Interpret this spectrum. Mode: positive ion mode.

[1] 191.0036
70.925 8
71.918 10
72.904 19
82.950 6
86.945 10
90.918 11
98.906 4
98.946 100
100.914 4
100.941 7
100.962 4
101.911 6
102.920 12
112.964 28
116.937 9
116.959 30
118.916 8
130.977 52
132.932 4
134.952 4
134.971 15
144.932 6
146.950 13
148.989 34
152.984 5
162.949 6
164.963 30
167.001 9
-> Likely inorganic or metal-containing ion. Observed at 9.5 min.

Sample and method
Sample origin: Staphylococcus sp.
Instrument: impact HD
Preparation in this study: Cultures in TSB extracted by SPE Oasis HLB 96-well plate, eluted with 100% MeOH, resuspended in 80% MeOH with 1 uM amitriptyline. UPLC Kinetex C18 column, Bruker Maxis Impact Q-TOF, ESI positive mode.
Medium: TSB
Setting: human skin isolate
Material: culture extract of skin isolate
Extract: SPE HLB, 100% MeOH elution
Project: Human Skin Microbiome Isolates
Repository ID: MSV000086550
